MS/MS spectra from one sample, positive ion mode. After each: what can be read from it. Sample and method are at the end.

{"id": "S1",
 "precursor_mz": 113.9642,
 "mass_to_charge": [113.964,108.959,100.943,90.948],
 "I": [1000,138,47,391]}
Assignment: Likely iron adduct ion: FeC2H4NO+. Estimated probability 0.96. RT 14.8 min.

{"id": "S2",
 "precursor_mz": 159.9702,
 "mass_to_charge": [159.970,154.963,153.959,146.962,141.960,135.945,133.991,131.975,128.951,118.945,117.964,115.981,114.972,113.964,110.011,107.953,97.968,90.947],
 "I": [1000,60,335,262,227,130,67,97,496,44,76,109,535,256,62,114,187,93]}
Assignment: Likely inorganic or metal-containing ion. Estimated probability 0.80. RT 14.8 min.

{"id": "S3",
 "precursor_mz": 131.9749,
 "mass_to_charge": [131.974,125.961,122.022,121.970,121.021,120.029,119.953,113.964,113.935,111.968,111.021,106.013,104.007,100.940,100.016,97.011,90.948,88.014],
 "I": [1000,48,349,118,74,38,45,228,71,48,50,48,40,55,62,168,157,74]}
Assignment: Likely iron adduct ion: FeC2H6NO2+. A better scan would help confirm this. Estimated probability 0.95. RT 14.8 min.

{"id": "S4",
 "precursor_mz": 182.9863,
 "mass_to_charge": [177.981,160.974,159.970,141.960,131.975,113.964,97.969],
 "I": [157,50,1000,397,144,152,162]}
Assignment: Likely inorganic or metal-containing ion. Estimated probability 0.80. RT 14.8 min.

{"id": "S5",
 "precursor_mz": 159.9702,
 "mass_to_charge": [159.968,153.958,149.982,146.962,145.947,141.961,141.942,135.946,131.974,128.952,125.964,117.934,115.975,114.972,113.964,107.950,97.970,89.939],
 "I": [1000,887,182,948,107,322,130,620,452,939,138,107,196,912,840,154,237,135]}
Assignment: Likely inorganic or metal-containing ion. Estimated probability 0.80. RT 14.8 min.

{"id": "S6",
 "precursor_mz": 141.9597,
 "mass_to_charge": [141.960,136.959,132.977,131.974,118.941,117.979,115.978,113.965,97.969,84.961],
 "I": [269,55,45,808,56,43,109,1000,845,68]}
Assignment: Likely inorganic or metal-containing ion. Estimated probability 0.80. RT 14.8 min.

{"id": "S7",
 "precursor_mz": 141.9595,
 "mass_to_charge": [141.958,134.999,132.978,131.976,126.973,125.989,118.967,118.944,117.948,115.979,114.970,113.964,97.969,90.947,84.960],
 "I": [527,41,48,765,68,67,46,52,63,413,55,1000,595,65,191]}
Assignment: Likely inorganic or metal-containing ion. Estimated probability 0.80. RT 14.8 min.

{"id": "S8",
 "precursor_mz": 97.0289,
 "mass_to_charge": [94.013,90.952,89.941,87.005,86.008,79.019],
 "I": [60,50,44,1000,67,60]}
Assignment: Tentative composition C5H5O2+. A better scan would help confirm this. RT 14.8 min.

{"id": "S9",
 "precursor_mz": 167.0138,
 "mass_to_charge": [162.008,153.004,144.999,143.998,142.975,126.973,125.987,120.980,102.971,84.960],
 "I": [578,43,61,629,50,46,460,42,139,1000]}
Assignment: Likely manganese adduct ion: MnC6H10NO+. Estimated probability 0.63. RT 14.8 min.

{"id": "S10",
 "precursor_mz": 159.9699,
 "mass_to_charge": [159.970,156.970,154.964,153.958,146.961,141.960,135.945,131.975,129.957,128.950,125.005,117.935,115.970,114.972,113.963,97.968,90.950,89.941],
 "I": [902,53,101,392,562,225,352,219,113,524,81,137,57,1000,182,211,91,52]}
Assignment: Likely inorganic or metal-containing ion. A better scan would help confirm this. Estimated probability 0.78. RT 14.8 min.

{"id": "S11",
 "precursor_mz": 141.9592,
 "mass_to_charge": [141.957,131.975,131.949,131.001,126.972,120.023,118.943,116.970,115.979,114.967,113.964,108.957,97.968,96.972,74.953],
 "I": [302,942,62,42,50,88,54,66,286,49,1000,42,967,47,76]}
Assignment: Likely inorganic or metal-containing ion. Estimated probability 0.80. RT 14.8 min.

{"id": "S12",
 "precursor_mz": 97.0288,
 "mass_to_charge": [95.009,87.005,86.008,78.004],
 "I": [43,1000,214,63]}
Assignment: Tentative composition C5H5O2+. A better scan would help confirm this. Much of the strong signal is not assigned to this ion. RT 14.9 min.

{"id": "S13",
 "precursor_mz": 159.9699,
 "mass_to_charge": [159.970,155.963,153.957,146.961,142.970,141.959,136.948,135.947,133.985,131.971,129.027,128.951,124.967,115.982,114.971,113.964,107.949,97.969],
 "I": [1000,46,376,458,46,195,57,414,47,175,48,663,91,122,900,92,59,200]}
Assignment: Likely inorganic or metal-containing ion. Estimated probability 0.80. RT 14.9 min.

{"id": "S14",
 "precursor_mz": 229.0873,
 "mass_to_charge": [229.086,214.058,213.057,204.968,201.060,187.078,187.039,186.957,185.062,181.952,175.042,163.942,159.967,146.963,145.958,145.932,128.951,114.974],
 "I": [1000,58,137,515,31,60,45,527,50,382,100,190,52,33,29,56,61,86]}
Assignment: Ion C14H13O3+, likely [M+H]+ of C14H12O3; structure open. Much of the strong signal is not assigned to this ion. RT 14.9 min.

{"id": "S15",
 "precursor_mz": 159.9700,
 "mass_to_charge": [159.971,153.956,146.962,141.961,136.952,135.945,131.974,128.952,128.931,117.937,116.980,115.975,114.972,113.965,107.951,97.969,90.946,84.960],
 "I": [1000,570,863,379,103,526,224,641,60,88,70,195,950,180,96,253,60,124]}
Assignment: Likely inorganic or metal-containing ion. Estimated probability 0.80. RT 14.9 min.

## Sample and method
Organism: Citrus sinensis
Instrument: maXis 4G
Preparation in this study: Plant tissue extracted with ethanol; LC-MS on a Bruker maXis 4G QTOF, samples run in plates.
Genotype: rootstock: Swingle
Strain: Hamlin
Material: Budwood
Health: Survivor
Hlb disease rating: 1
Project: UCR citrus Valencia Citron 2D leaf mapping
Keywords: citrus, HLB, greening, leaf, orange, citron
